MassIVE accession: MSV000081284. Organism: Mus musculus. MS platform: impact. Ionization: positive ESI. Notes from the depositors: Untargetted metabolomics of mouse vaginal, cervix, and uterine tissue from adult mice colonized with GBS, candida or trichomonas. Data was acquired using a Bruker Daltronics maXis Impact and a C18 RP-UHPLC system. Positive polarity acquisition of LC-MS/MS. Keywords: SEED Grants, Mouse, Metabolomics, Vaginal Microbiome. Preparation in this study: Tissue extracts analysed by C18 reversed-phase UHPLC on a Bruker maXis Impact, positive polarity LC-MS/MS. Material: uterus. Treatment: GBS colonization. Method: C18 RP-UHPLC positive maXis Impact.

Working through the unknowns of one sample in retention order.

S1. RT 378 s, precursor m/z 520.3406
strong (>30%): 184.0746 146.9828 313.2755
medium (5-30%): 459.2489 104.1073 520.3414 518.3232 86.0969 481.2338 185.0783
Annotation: Tentatively the lipid LPC 18:2 (C26H50NO7P, [M+H]+).
Fragment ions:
- 520.3414 = precursor
- 313.2755 = C19H37O3+
- 184.0746 = C5H15NO4P+
- 104.1073 = C5H14NO+
- 86.0969 = C5H12N+

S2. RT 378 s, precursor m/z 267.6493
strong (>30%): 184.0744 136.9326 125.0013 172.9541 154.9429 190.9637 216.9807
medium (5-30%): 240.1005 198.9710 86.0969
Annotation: No confident match or formula.

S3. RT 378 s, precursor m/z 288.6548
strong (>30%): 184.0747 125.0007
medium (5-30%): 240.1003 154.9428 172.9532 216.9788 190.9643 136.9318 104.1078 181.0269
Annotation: Unassigned.

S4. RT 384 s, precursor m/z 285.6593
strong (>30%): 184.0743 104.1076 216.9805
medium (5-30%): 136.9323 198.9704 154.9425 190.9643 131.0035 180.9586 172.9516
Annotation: Likely inorganic or metal-containing ion. This scan alone may not settle the call.

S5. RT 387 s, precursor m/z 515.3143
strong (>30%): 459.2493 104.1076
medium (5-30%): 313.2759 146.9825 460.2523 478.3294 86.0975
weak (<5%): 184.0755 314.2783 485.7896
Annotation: Low-mass fragments fit 104.1076 C5H14NO+, 86.0975 C5H12N+.

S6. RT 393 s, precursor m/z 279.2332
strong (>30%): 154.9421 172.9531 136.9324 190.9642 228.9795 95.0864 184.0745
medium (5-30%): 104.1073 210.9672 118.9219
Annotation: Low-mass fragments fit 95.0864 C7H11+.

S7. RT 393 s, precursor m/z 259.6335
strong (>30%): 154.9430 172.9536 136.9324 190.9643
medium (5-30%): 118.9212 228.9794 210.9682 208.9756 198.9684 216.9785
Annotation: Likely inorganic or metal-containing ion.

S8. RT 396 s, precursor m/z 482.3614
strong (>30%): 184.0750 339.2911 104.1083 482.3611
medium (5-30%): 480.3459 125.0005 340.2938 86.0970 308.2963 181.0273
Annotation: Likely the lipid LPC O-16:0 (C24H52NO6P, [M+H]+).
Fragment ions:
- 482.3611 = precursor
- 339.2911 = C21H39O3+
- 184.0750 = C5H15NO4P+
- 181.0273 = C5H10O5P+
- 125.0005 = C2H6O4P+
- 104.1083 = C5H14NO+
- 86.0970 = C5H12N+

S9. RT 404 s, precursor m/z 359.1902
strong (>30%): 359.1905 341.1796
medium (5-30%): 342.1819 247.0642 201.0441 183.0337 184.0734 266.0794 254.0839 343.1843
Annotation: Candidate ion formulas, none certain: C18H31O5S+ (48% of fragment height). Neutral losses: H2O to 341.1796.

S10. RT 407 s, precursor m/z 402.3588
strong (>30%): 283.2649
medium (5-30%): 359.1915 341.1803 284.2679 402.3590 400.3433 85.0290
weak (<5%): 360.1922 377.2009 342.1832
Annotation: Tentatively 2-hexadecanoyloxyethyl-bis(2-hydroxyethyl)-methylazanium, CCCCCCCCCCCCCCCC(=O)OCC[N+](C)(CCO)CCO or a related isomer (C23H48NO4, [M]+). This scan alone may not settle the call.
Fragment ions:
- 402.3590 = precursor
- 283.2649 = C18H35O2+
- 85.0290 = C4H5O2+
Candidates, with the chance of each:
- 2-hexadecanoyloxyethyl-bis(2-hydroxyethyl)-methylazanium, CCCCCCCCCCCCCCCC(=O)OCC[N+](C)(CCO)CCO as [M]+ 0.64
- 2-[2-[2-(methylamino)ethoxy]ethoxy]ethyl hexadecanoate, CCCCCCCCCCCCCCCC(=O)OCCOCCOCCNC as [M+H]+ 0.05
- none of these 0.31

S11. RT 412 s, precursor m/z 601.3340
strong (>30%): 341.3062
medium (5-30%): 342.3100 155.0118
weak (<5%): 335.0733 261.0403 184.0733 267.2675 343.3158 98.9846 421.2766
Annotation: Likely the lipid LPI 18:0 (C27H53O12P, [M+H]+).
Fragment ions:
- 341.3062 = C21H41O3+
- 335.0733 = C9H20O11P+
- 155.0118 = C3H8O5P+

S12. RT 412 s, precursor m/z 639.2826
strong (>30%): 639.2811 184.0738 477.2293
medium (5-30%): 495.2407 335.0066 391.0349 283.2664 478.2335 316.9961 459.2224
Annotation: Neutral losses: C6H10O5 to 477.2293, C6H12O6 to 459.2224.

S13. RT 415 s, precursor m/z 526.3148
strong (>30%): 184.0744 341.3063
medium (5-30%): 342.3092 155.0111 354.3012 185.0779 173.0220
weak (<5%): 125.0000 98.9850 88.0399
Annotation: Tentatively the lipid LPS 18:0 (C24H48NO9P, [M+H]+).
Fragment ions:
- 354.3012 = C21H40NO3+
- 341.3063 = C21H41O3+
- 184.0744 = C5H15NO4P+
- 173.0220 = C3H10O6P+
- 155.0111 = C3H8O5P+

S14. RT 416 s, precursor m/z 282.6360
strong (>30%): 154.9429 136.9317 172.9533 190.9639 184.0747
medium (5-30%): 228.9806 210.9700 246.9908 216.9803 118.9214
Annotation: Likely inorganic or metal-containing ion.

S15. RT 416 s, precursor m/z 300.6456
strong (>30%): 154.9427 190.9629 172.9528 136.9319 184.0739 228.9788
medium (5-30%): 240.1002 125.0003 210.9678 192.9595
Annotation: Likely inorganic or metal-containing ion.

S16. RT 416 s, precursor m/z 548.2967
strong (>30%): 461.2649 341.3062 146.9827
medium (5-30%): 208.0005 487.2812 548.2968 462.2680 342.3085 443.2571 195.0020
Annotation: Tentatively the lipid LPS 18:0 (C24H48NO9P, [M+Na]+).
Fragment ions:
- 548.2968 = precursor
- 487.2812 = C23H45NaO7P+ loss of CH3NO2
- 461.2649 = C21H43NaO7P+ loss of C3H5NO2
- 341.3062 = C21H41O3+
- 146.9827 = C2H5NaO4P+

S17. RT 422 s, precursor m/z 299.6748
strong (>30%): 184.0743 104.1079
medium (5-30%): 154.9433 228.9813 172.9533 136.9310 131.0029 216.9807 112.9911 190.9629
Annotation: Unknown.

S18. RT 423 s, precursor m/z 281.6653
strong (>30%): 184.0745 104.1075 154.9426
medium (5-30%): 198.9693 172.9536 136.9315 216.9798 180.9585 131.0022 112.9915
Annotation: No confident match or formula.

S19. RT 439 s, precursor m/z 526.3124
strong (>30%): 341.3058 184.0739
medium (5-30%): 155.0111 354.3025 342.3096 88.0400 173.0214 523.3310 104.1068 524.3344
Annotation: Tentatively the lipid LPS 18:0 (C24H48NO9P, [M+H]+).
Fragment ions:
- 354.3025 = C21H40NO3+
- 341.3058 = C21H41O3+
- 184.0739 = C5H15NO4P+
- 173.0214 = C3H10O6P+
- 155.0111 = C3H8O5P+
- 104.1068 = C5H14NO+
- 88.0400 = C3H6NO2+

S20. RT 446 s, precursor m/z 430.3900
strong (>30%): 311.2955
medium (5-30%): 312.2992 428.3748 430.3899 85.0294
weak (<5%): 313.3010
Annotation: Best ion formula, uncertain: C25H52NO4+.
Fragment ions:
- 430.3899 = precursor
- 311.2955 = C20H39O2+
- 85.0294 = C4H5O2+
Candidates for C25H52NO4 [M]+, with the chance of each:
- bis(2-hydroxyethyl)-methyl-(2-octadecanoyloxyethyl)azanium, CCCCCCCCCCCCCCCCCC(=O)OCC[N+](C)(CCO)CCO 0.21
- none of these 0.79

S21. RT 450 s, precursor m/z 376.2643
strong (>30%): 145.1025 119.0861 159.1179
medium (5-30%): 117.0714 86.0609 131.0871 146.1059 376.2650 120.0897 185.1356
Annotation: Ion C26H34NO+, likely [M+H]+ of C26H33NO; structure open.
Fragment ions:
- 376.2650 = precursor
- 159.1179 = C12H15+
- 145.1025 = C11H13+
- 131.0871 = C10H11+
- 119.0861 = C9H11+
- 117.0714 = C9H9+
- 86.0609 = C4H8NO+

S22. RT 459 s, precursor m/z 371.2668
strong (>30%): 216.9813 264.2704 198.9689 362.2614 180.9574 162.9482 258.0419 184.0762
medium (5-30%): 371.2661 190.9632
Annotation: Unassigned.

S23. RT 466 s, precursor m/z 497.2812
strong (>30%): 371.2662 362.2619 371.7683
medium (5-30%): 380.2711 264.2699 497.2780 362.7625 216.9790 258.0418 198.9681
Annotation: [M+H]+ of C24H40N4O5S; best candidate, uncertain: Cc1c(C)c(S(=O)(=O)NC(N)=NCCCC(N)C(=O)OC(C)(C)C)c(C)c2c1OC(C)(C)CC2. This scan alone may not settle the call.
Fragment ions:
- 497.2780 = precursor
- 264.2699 = C18H34N+
- 258.0418 = C13H8NO5+
- 216.9790 = C5H3N3O5S+•
Candidates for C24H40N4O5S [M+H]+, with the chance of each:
- Cc1c(C)c(S(=O)(=O)NC(N)=NCCCC(N)C(=O)OC(C)(C)C)c(C)c2c1OC(C)(C)CC2 0.52
- none of these 0.48

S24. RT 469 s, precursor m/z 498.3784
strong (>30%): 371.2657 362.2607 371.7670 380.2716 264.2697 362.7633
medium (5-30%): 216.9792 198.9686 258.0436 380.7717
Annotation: Unknown.

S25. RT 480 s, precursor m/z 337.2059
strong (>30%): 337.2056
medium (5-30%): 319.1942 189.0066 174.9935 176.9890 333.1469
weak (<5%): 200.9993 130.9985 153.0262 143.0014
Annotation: Best ion formula, uncertain: C19H30ClN2O+. This scan alone may not settle the call.

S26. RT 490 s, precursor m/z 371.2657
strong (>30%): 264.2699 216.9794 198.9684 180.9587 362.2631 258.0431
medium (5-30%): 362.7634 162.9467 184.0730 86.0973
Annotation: Low-mass fragments fit 86.0973 C5H12N+.

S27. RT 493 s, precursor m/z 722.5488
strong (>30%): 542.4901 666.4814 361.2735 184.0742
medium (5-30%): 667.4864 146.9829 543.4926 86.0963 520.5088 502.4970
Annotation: Neutral losses: C6H12O6 to 542.4901. Low-mass fragments fit 86.0963 C5H12N+.

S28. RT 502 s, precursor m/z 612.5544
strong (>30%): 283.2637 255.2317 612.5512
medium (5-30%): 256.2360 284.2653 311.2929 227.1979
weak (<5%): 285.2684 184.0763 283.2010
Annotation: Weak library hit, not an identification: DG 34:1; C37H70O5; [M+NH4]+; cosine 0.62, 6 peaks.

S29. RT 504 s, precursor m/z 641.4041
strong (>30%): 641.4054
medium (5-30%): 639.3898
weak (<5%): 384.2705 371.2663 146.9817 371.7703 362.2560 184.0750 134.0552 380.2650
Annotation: Best ion formula, uncertain: C36H58NaO8+. This scan alone may not settle the call.

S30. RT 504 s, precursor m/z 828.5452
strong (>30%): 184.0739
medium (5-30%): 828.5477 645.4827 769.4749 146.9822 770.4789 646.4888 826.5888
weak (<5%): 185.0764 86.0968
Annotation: Best ion formula, uncertain: C46H80NNaO8P+.
Fragment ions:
- 828.5477 = precursor
- 770.4789 = C42H70NNaO8P+ loss of C4H10
- 146.9822 = C2H5NaO4P+
- 86.0968 = C5H12N+

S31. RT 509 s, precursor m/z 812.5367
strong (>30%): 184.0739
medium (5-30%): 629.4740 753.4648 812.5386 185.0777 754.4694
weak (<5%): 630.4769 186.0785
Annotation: Best ion formula, uncertain: C42H80NNaO10P+. Likely class: Glycerophospholipids.
Fragment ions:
- 812.5386 = precursor
- 754.4694 = C38H70NNaO10P+ loss of C4H10

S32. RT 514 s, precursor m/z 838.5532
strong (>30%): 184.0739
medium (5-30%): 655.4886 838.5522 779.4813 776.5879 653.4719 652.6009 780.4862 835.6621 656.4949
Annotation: Neutral losses: C3H9N to 779.4813.

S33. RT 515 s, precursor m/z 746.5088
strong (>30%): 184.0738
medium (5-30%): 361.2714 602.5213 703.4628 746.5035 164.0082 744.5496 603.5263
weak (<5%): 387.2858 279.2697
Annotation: Best ion formula, uncertain: C41H74NNaO7P+.
Fragment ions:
- 703.4628 = C38H67NNaO7P+•
- 361.2714 = C21H38NaO3+
- 279.2697 = C19H35O+
- 164.0082 = C2H8NNaO4P+

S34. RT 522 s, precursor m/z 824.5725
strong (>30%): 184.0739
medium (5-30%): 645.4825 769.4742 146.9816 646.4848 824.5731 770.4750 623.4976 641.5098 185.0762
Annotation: Tentatively the lipid PC 38:6;O (C46H80NO9P, [M+H]+). The selected precursor is its M+2 isotope peak.
